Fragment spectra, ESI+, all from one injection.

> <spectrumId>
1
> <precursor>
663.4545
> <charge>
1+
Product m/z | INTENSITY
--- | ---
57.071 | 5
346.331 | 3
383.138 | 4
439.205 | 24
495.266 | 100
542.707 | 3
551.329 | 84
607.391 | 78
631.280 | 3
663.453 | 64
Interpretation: Likely Tris(2,4-di-tert-butylphenyl)phosphate, CC(C)(C)c1ccc(OP(=O)(Oc2ccc(C(C)(C)C)cc2C(C)(C)C)Oc2ccc(C(C)(C)C)cc2C(C)(C)C)c(C(C)(C)C)c1 (C42H63O4P, [M+H]+). Observed at 46.1 min.

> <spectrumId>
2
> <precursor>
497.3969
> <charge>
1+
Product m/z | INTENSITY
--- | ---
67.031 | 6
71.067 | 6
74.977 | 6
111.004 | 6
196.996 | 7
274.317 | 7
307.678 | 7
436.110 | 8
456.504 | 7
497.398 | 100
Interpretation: Composition C31H54NaO3+; not identified further. This ion alone may not settle the call. Observed at 46.1 min.

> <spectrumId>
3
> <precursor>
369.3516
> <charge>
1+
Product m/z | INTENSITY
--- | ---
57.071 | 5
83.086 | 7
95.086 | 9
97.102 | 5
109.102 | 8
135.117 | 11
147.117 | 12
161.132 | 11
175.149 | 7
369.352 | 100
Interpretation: Tentatively 5-beta-cholestan-3-beta,6-beta-diol, CC(C)CCCC(C)C1CCC2C3CC(O)C4CC(O)CCC4(C)C3CCC12C or a related isomer (C27H48O2, [M+H-2H2O]+). Observed at 46.2 min.
Fragment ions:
  57.071 C4H9+
  83.086 C6H11+
  95.086 C7H11+
  97.102 C7H13+
  109.102 C8H13+
  135.117 C10H15+
  147.117 C11H15+
  175.149 C13H19+ (C14H26 lost)
  369.352 precursor

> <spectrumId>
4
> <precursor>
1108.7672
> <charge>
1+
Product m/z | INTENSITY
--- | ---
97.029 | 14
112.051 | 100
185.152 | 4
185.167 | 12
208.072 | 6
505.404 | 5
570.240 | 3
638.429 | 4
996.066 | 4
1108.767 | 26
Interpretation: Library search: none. Formula: undetermined. Low-mass fragments fit 112.051 C4H6N3O+, 97.029 C5H5O2+. Observed at 46.4 min.

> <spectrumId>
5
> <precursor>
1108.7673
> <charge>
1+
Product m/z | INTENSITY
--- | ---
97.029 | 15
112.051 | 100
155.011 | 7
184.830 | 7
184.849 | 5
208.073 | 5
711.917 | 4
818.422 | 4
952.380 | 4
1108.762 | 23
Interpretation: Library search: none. Formula: undetermined. Low-mass fragments fit 112.051 C4H6N3O+, 97.029 C5H5O2+. Observed at 46.8 min.

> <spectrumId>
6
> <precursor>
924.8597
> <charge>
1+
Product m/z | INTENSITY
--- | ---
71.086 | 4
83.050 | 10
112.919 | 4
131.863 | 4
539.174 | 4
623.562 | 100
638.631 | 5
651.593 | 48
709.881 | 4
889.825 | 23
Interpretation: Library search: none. Formula: undetermined. Precursor loses H2O + NH3 to 889.825. Low-mass fragments fit 83.050 C5H7O+. Observed at 46.9 min.

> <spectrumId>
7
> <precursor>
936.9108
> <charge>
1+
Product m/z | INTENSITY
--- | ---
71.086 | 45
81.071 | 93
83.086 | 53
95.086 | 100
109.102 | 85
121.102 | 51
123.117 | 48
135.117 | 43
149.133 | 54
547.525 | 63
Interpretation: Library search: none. Formula: undetermined. Low-mass fragments fit 123.117 C9H15+, 121.102 C9H13+, 109.102 C8H13+, 95.086 C7H11+, 83.086 C6H11+, 81.071 C6H9+, 71.086 C5H11+. Observed at 46.9 min.

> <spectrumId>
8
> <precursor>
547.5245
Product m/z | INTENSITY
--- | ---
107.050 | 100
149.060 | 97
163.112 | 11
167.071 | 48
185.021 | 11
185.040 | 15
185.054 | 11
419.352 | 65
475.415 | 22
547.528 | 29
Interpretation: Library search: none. Formula: undetermined. Low-mass fragments fit 163.112 C11H15O+, 107.050 C7H7O+. Observed at 46.9 min.

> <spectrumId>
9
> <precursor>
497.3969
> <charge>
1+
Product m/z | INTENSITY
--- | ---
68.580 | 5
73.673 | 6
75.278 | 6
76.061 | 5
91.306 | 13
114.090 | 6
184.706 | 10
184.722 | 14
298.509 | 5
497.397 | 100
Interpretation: Composition C31H54NaO3+; not identified further. This ion alone may not settle the call. Observed at 47.0 min.

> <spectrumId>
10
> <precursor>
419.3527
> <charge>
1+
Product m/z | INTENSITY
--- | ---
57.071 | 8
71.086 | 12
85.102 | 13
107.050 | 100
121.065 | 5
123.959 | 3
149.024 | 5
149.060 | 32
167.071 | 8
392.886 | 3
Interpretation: Ion C27H47O3+, likely [M+H]+ of C27H46O3; structure open. Observed at 47.3 min.
Candidates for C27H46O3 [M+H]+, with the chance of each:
  octadecyl 3-(4-hydroxyphenyl)propanoate, CCCCCCCCCCCCCCCCCCOC(=O)CCc1ccc(O)cc1 0.29
  something else 0.71
Fragment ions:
  57.071 C4H9+
  71.086 C5H11+
  85.102 C6H13+
  107.050 C7H7O+
  121.065 C8H9O+
  149.060 C9H9O2+
  167.071 C9H11O3+

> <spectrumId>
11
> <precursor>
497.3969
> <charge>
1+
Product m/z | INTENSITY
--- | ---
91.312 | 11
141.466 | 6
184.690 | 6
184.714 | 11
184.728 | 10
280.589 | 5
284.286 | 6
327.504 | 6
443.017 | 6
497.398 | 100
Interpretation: Composition C31H54NaO3+; not identified further. This ion alone may not settle the call. Observed at 47.6 min.

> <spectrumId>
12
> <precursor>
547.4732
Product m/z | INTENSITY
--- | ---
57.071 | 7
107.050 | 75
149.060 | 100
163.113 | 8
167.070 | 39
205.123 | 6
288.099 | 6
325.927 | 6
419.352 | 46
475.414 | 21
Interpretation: Tentative composition C35H63O4+. The call may need more than this one scan. Observed at 47.6 min.
Fragment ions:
  57.071 C4H9+
  107.050 C7H7O+
  149.060 C9H9O2+
  163.113 C11H15O+
  167.070 C9H11O3+
  205.123 C13H17O2+

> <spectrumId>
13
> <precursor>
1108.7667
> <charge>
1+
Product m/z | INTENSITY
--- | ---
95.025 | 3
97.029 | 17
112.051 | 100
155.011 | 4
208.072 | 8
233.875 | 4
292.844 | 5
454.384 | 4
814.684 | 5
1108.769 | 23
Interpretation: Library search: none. Formula: undetermined. Low-mass fragments fit 112.051 C4H6N3O+, 97.029 C5H5O2+. Observed at 47.7 min.

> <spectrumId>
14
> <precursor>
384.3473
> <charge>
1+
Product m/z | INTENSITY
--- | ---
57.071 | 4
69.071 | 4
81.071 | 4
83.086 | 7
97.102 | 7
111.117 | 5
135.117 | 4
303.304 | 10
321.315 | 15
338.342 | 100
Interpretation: Composition C23H46NO3+; not identified further. Observed at 48.0 min.

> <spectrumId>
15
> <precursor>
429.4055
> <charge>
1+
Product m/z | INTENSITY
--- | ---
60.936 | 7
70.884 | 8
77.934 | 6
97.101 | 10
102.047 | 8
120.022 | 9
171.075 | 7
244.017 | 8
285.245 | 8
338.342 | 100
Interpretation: Tentative composition C25H53N2O3+. Observed at 48.5 min.

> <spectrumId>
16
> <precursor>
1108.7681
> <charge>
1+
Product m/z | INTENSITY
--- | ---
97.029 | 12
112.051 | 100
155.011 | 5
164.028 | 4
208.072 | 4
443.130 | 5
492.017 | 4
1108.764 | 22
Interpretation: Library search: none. Formula: undetermined. Low-mass fragments fit 112.051 C4H6N3O+, 97.029 C5H5O2+. Observed at 48.9 min.

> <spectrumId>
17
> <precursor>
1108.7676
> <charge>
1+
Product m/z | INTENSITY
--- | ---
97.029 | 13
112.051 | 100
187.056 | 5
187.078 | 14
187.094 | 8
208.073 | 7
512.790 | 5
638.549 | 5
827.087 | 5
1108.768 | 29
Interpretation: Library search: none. Formula: undetermined. Low-mass fragments fit 112.051 C4H6N3O+, 97.029 C5H5O2+. Observed at 49.5 min.

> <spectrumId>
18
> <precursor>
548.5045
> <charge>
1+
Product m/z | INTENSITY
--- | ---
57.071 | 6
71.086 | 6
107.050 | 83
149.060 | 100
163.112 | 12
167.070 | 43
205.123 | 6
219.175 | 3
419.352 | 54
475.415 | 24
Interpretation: Likely Irganox 1076, CCCCCCCCCCCCCCCCCCOC(=O)CCc1cc(C(C)(C)C)c(O)c(C(C)(C)C)c1 or a close isomer (C35H62O3, [M+NH4]+). Observed at 49.6 min.
Candidates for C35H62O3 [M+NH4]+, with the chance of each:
  Irganox 1076, CCCCCCCCCCCCCCCCCCOC(=O)CCc1cc(C(C)(C)C)c(O)c(C(C)(C)C)c1 0.73
  octadecyl 3-(2,3-ditert-butyl-4-hydroxyphenyl)propanoate, CCCCCCCCCCCCCCCCCCOC(=O)CCc1ccc(O)c(C(C)(C)C)c1C(C)(C)C 0.05
  something else 0.22
Fragment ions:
  57.071 C4H9+
  71.086 C5H11+
  107.050 C7H7O+
  149.060 C9H9O2+
  163.112 C11H15O+
  167.070 C9H11O3+
  205.123 C13H17O2+

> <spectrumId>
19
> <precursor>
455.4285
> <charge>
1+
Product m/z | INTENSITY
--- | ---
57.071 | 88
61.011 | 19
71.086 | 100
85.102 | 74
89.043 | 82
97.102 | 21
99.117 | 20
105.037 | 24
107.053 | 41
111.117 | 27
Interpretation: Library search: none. Formula: undetermined. Low-mass fragments fit 111.117 C8H15+, 99.117 C7H15+, 97.102 C7H13+, 85.102 C6H13+. Observed at 49.8 min.

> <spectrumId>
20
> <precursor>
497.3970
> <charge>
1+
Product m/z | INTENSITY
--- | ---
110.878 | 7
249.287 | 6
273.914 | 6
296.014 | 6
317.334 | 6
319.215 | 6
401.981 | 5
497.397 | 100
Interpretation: Composition C31H54NaO3+; not identified further. This ion alone may not settle the call. Observed at 50.0 min.

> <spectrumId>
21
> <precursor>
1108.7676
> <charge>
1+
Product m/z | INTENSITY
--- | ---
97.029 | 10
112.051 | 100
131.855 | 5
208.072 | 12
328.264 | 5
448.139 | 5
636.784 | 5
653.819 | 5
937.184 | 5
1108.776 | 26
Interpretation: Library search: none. Formula: undetermined. Low-mass fragments fit 112.051 C4H6N3O+, 97.029 C5H5O2+. Observed at 50.4 min.

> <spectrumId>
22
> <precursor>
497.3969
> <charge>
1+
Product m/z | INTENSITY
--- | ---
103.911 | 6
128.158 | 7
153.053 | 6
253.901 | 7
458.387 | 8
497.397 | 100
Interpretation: Composition C31H54NaO3+; not identified further. This ion alone may not settle the call. Observed at 50.6 min.

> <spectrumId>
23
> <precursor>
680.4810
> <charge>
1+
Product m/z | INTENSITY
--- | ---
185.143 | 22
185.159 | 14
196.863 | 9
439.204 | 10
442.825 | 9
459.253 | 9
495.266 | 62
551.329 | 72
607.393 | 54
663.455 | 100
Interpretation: Likely Tris(2,4-di-tert-butylphenyl)phosphate, CC(C)(C)c1ccc(OP(=O)(Oc2ccc(C(C)(C)C)cc2C(C)(C)C)Oc2ccc(C(C)(C)C)cc2C(C)(C)C)c(C(C)(C)C)c1 (C42H63O4P, [M+NH4]+). Observed at 50.6 min.

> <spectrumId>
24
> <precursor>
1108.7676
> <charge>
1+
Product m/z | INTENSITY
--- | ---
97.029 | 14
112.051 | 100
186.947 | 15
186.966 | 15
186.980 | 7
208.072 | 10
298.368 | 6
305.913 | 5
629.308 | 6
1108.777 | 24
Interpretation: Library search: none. Formula: undetermined. Low-mass fragments fit 112.051 C4H6N3O+, 97.029 C5H5O2+. Observed at 51.0 min.

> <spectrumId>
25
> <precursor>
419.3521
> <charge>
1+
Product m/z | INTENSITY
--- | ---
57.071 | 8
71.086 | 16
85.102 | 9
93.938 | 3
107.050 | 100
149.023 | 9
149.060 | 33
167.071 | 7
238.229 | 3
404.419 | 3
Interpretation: Ion C27H47O3+, likely [M+H]+ of C27H46O3; structure open. Observed at 51.2 min.
Candidates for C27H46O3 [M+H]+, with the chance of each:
  octadecyl 3-(4-hydroxyphenyl)propanoate, CCCCCCCCCCCCCCCCCCOC(=O)CCc1ccc(O)cc1 0.29
  something else 0.71
Fragment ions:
  57.071 C4H9+
  71.086 C5H11+
  85.102 C6H13+
  107.050 C7H7O+
  149.060 C9H9O2+
  167.071 C9H11O3+

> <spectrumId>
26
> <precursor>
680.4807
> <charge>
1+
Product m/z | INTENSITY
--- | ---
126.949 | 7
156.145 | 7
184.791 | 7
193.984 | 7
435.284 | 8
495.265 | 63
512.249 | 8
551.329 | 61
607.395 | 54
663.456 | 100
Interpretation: Likely Tris(2,4-di-tert-butylphenyl)phosphate, CC(C)(C)c1ccc(OP(=O)(Oc2ccc(C(C)(C)C)cc2C(C)(C)C)Oc2ccc(C(C)(C)C)cc2C(C)(C)C)c(C(C)(C)C)c1 (C42H63O4P, [M+NH4]+). Observed at 51.8 min.
Candidates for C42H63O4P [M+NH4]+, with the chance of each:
  Tris(2,4-di-tert-butylphenyl)phosphate, CC(C)(C)c1ccc(OP(=O)(Oc2ccc(C(C)(C)C)cc2C(C)(C)C)Oc2ccc(C(C)(C)C)cc2C(C)(C)C)c(C(C)(C)C)c1 0.71
  tris(3,5-ditert-butylphenyl) phosphate, CC(C)(C)c1cc(OP(=O)(Oc2cc(C(C)(C)C)cc(C(C)(C)C)c2)Oc2cc(C(C)(C)C)cc(C(C)(C)C)c2)cc(C(C)(C)C)c1 0.04
  something else 0.25
Fragment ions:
  607.395 C38H56O4P+ (C4H11N lost)
  663.456 C42H64O4P+ (NH3 lost)

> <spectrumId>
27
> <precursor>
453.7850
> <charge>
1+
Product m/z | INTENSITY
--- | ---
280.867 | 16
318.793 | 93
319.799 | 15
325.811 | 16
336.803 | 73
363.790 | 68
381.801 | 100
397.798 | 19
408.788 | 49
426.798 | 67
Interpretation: Reads as inorganic or metal-containing ion. Observed at 51.9 min.

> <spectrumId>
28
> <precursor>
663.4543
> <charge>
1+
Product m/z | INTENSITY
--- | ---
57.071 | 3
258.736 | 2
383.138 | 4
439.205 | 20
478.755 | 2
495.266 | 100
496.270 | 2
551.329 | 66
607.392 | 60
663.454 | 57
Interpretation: Likely Tris(2,4-di-tert-butylphenyl)phosphate, CC(C)(C)c1ccc(OP(=O)(Oc2ccc(C(C)(C)C)cc2C(C)(C)C)Oc2ccc(C(C)(C)C)cc2C(C)(C)C)c(C(C)(C)C)c1 (C42H63O4P, [M+H]+). Observed at 52.1 min.

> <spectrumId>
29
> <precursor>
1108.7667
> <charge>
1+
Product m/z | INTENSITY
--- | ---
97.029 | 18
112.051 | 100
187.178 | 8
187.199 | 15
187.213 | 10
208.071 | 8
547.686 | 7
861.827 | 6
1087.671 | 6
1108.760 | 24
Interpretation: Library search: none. Formula: undetermined. Low-mass fragments fit 112.051 C4H6N3O+, 97.029 C5H5O2+. Observed at 52.5 min.

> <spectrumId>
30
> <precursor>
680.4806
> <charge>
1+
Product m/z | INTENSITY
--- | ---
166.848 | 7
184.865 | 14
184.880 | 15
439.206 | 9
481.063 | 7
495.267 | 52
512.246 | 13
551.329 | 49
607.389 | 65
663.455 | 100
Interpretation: Composition C42H67NO4P+; not identified further. This ion alone may not settle the call. Observed at 53.0 min.

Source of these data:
Source: Halapricum desulfurican
MS platform: Q Exactive
Study design: Intact polar lipids of haloarchaea isolated from hypersaline lakes were profiled by LC-MS/MS. Each species or strain was run once, so the design compares organisms without replicates.
Material: archaeal cells, intact polar lipids
Strain: HSR12-1
Title: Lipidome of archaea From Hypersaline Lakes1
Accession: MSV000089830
